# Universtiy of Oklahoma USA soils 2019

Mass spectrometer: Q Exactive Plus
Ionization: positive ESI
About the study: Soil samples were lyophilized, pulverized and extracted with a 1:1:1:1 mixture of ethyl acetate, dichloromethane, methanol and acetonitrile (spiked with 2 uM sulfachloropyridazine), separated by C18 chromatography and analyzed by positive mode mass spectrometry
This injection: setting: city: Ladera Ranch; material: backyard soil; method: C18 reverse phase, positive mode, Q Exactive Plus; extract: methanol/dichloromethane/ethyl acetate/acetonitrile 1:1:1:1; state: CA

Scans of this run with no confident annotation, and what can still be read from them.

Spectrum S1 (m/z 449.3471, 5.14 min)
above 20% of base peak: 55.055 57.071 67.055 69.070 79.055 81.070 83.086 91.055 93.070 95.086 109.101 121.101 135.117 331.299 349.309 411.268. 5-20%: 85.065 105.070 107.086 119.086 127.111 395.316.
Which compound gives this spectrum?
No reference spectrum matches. Formula candidates: C24H49O7+ (94% of fragment height). The first would be C24H48O7 as [M+H]+. Under C24H49O7+: main product ions: 395.316 C24H43O4+, 349.309 C23H41O2+, 331.299 C23H39O+, 135.117 C10H15+, 127.111 C8H15O+, 121.101 C9H13+, 119.086 C9H11+, 109.101 C8H13+, 107.086 C8H11+, 105.070 C8H9+, 95.086 C7H11+, 93.070 C7H9+, 91.055 C7H7+, 85.065 C5H9O+, 83.086 C6H11+, 81.070 C6H9+, 79.055 C6H7+, 69.070 C5H9+, 67.055 C5H7+, 57.071 C4H9+, 55.055 C4H7+. Mass differences fit 3 H2O to 395.316.

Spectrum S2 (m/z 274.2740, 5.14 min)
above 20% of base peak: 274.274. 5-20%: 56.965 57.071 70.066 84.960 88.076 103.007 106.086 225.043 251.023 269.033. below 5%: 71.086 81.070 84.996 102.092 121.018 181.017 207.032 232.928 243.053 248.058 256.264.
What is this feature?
Ion formula C16H36NO2+; adduct and structure open.

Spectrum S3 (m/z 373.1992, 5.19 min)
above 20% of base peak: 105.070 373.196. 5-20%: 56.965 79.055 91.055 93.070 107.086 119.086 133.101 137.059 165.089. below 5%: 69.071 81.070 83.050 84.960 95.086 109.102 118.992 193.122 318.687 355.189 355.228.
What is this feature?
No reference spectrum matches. Formula candidates: C20H30NaO5+ (80% of fragment height). Mass differences fit H2O to 355.189. Small ions: 133.101 C10H13+, 119.086 C9H11+, 109.102 C8H13+, 107.086 C8H11+, 105.070 C8H9+, 95.086 C7H11+, 93.070 C7H9+, 91.055 C7H7+, 83.050 C5H7O+, 81.070 C6H9+, 79.055 C6H7+, 69.071 C5H9+. Often a marker: 91.055 (benzyl or tropylium); isomers are possible.

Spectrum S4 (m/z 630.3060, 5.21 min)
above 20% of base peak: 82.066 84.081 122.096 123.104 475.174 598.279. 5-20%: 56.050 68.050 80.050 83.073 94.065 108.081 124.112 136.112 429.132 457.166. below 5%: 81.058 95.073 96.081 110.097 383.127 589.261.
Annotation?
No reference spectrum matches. Formula candidates: C37H44NO8+ (94% of fragment height). Mass differences fit CH4O to 598.279. Small ions: 136.112 C9H14N+, 124.112 C8H14N+, 122.096 C8H12N+, 108.081 C7H10N+, 94.065 C6H8N+, 84.081 C5H10N+, 82.066 C5H8N+, 80.050 C5H6N+, 68.050 C4H6N+. Often a marker: 84.081 (lysine or pipecolate immonium); isomers are possible.

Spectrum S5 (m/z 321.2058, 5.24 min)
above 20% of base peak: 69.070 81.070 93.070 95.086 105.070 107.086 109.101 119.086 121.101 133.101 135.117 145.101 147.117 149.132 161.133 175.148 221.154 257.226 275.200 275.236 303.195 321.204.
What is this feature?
Ion formula C19H29O4+; adduct and structure open. (p = 1.00).
Peaks:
- 69.070: C5H9+
- 81.070: C6H9+
- 93.070: C7H9+
- 95.086: C7H11+
- 105.070: C8H9+
- 107.086: C8H11+
- 109.101: C8H13+
- 119.086: C9H11+
- 121.101: C9H13+
- 133.101: C10H13+
- 135.117: C10H15+
- 145.101: C11H13+
- 147.117: C11H15+
- 149.132: C11H17+
- 161.133: C12H17+
- 175.148: C13H19+
- 221.154: C14H21O2+
- 275.200: C18H27O2+ (loss of CH2O2)
- 303.195: C19H27O3+ (loss of H2O)
- 321.204: precursor

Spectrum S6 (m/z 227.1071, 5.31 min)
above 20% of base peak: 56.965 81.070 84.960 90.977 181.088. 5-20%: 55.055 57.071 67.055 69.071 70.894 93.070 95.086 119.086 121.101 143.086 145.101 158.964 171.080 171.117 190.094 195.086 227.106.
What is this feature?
Best ion formula, uncertain: C15H15O2+. This spectrum alone may not be enough to confirm it. Some main peaks are unassigned, so the spectrum may be mixed.

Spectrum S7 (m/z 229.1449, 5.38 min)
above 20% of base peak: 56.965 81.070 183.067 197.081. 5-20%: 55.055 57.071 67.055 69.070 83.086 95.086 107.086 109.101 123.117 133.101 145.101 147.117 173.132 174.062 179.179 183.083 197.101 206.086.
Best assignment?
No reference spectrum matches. Formula: undetermined. Small ions: 173.132 C13H17+, 123.117 C9H15+, 109.101 C8H13+, 107.086 C8H11+, 95.086 C7H11+, 83.086 C6H11+, 81.070 C6H9+, 69.070 C5H9+, 67.055 C5H7+, 57.071 C4H9+, 55.055 C4H7+.

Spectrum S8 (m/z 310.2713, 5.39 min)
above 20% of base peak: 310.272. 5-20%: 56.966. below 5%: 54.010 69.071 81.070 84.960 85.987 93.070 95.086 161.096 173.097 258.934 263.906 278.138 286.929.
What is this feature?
Best ion formula, uncertain: C17H37NNaO2+. This ion alone may not settle the call.

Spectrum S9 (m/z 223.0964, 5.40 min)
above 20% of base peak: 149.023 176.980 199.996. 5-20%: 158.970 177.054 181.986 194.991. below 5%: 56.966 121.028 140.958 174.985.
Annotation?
Ion formula C12H15O4+; adduct and structure open. Some main peaks are unassigned, so the spectrum may be mixed.

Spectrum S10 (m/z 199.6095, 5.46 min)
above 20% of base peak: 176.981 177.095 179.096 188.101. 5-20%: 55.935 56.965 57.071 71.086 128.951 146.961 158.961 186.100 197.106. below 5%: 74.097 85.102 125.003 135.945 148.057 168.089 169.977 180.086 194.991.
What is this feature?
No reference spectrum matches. Formula: undetermined.

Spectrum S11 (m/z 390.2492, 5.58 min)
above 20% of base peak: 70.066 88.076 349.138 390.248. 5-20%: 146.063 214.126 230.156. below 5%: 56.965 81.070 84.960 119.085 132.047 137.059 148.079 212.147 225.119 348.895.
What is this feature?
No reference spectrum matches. Formula candidates: C19H36NO7+ (39% of fragment height). Small ions: 88.076 C4H10NO+, 70.066 C4H8N+. Often a marker: 70.066 (proline immonium); isomers are possible.

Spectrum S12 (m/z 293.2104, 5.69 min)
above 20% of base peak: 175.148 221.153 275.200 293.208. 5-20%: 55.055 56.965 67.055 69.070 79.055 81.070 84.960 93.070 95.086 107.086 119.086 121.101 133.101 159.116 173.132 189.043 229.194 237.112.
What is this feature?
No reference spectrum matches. Formula: undetermined. Mass differences fit H2O to 275.200, CH2O2 + H2O to 229.194. Small ions: 133.101 C10H13+, 121.101 C9H13+, 119.086 C9H11+, 107.086 C8H11+, 95.086 C7H11+, 93.070 C7H9+, 81.070 C6H9+, 79.055 C6H7+, 69.070 C5H9+, 67.055 C5H7+, 55.055 C4H7+.

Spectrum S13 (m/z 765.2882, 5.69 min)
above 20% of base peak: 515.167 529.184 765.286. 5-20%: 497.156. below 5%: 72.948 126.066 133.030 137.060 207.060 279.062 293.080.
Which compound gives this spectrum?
Ion C42H46NaO12+, likely [M+Na]+ of C42H46O12; structure open. (p = 0.72).
Ranked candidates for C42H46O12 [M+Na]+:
- diarctigenin, COc1ccc(CC2COC(=O)C2Cc2cc(OC)c(O)c(-c3cc(CC4C(=O)OCC4Cc4ccc(OC)c(OC)c4)cc(OC)c3O)c2)cc1OC (43%)
- COc1ccc(CC2COC(=O)C2Cc2ccc(Oc3cc(CC4C(=O)OCC4Cc4ccc(OC)c(OC)c4)cc(OC)c3O)c(OC)c2)cc1OC (7%)
- none of these (50%)
Peaks:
- 497.156: C28H26NaO7+
- 515.167: C28H28NaO8+
- 529.184: C29H30NaO8+
- 765.286: precursor

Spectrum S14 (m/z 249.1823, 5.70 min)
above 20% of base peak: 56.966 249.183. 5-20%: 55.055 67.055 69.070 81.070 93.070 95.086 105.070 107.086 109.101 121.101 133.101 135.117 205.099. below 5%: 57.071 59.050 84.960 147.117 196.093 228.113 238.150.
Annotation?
Ion formula C14H26NaO2+; adduct and structure open. This ion alone may not settle the call. (p = 0.91).
Peaks:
- 55.055: C4H7+
- 57.071: C4H9+
- 59.050: C3H7O+
- 67.055: C5H7+
- 69.070: C5H9+
- 81.070: C6H9+
- 93.070: C7H9+
- 95.086: C7H11+
- 105.070: C8H9+
- 107.086: C8H11+
- 109.101: C8H13+
- 121.101: C9H13+
- 133.101: C10H13+
- 135.117: C10H15+
- 147.117: C11H15+
- 249.183: precursor

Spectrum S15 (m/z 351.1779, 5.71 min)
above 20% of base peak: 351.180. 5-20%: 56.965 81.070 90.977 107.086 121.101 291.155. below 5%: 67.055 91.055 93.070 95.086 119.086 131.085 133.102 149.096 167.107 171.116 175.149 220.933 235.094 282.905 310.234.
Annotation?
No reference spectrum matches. Formula: undetermined. Small ions: 149.096 C10H13O+, 133.102 C10H13+, 131.085 C10H11+, 121.101 C9H13+, 119.086 C9H11+, 107.086 C8H11+, 95.086 C7H11+, 93.070 C7H9+, 91.055 C7H7+, 81.070 C6H9+, 67.055 C5H7+. Often a marker: 91.055 (benzyl or tropylium); isomers are possible.

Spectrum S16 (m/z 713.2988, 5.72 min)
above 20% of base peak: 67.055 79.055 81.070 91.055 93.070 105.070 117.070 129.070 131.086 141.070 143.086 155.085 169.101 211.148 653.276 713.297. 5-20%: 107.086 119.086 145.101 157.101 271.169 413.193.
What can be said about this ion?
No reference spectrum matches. Formula candidates: C29H49N2O18+ (96% of fragment height). Small ions: 169.101 C13H13+, 157.101 C12H13+, 155.085 C12H11+, 145.101 C11H13+, 143.086 C11H11+, 141.070 C11H9+, 131.086 C10H11+, 129.070 C10H9+, 119.086 C9H11+, 117.070 C9H9+, 107.086 C8H11+, 105.070 C8H9+, 93.070 C7H9+, 91.055 C7H7+, 81.070 C6H9+, 79.055 C6H7+. Often a marker: 91.055 (benzyl or tropylium); isomers are possible.

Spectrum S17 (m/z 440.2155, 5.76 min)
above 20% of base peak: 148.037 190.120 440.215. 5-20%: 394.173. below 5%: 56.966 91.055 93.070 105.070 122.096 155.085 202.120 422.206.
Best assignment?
Ion C22H31N3NaO5+, likely [M+Na]+ of C22H31N3O5; structure open. (p = 0.70).
Peaks:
- 148.037: C6H7NNaO2+
- 155.085: C12H11+
- 190.120: C10H17NNaO+
- 394.173: C20H25N3NaO4+ (loss of C2H6O)
- 440.215: precursor

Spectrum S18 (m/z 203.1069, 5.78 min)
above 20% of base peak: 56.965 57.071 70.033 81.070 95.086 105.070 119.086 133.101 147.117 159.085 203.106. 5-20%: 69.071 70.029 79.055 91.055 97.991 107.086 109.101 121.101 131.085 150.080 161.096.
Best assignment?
Best ion formula, uncertain: C13H15O2+. (p = 0.55).
Peaks:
- 57.071: C4H9+
- 69.071: C5H9+
- 79.055: C6H7+
- 81.070: C6H9+
- 91.055: C7H7+
- 95.086: C7H11+
- 105.070: C8H9+ (loss of C5H6O2)
- 107.086: C8H11+ (loss of C5H4O2)
- 119.086: C9H11+ (loss of C4H4O2)
- 121.101: C9H13+ (loss of C4H2O2)
- 131.085: C10H11+ (loss of C3H4O2)
- 133.101: C10H13+ (loss of C3H2O2)
- 147.117: C11H15+ (loss of C2O2)
- 161.096: C11H13O+ (loss of C2H2O)
- 203.106: precursor

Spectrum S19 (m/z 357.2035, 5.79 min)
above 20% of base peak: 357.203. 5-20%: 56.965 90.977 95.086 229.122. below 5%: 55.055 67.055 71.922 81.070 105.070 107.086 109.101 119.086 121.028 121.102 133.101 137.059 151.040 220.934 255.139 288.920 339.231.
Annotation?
Best ion formula, uncertain: C20H30NaO4+. (p = 0.77).
Peaks:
- 55.055: C4H7+
- 67.055: C5H7+
- 81.070: C6H9+
- 95.086: C7H11+
- 105.070: C8H9+
- 107.086: C8H11+
- 109.101: C8H13+
- 119.086: C9H11+
- 121.028: C7H5O2+
- 121.102: C9H13+
- 133.101: C10H13+
- 137.059: C8H9O2+
- 151.040: C8H7O3+
- 229.122: C15H17O2+
- 255.139: C17H19O2+
- 357.203: precursor

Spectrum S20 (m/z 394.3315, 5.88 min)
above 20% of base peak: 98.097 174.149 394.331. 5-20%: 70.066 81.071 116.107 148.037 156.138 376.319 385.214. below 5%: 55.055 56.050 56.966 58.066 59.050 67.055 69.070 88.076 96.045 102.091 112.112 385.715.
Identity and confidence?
Best ion formula, uncertain: C24H44NO3+. (p = 0.81).
Peaks:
- 55.055: C4H7+
- 56.050: C3H6N+
- 58.066: C3H8N+
- 59.050: C3H7O+
- 67.055: C5H7+
- 69.070: C5H9+
- 70.066: C4H8N+
- 81.071: C6H9+
- 88.076: C4H10NO+
- 96.045: C5H6NO+
- 98.097: C6H12N+
- 102.091: C5H12NO+
- 112.112: C7H14N+
- 116.107: C6H14NO+
- 156.138: C9H18NO+
- 174.149: C9H20NO2+
- 394.331: precursor

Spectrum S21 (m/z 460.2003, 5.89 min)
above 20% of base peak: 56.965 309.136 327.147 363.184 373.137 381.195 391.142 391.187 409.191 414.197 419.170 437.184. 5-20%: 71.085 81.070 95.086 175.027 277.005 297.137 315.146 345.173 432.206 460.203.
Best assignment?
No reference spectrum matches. Formula: undetermined. Small ions: 95.086 C7H11+, 81.070 C6H9+, 71.085 C5H11+.

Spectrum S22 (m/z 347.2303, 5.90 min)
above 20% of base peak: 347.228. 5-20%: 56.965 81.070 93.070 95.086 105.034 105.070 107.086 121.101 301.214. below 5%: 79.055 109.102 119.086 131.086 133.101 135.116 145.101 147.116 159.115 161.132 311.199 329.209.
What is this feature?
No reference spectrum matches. Formula: undetermined. Small ions: 161.132 C12H17+, 147.116 C11H15+, 145.101 C11H13+, 133.101 C10H13+, 131.086 C10H11+, 121.101 C9H13+, 119.086 C9H11+, 109.102 C8H13+, 107.086 C8H11+, 105.070 C8H9+, 95.086 C7H11+, 93.070 C7H9+, 81.070 C6H9+, 79.055 C6H7+.
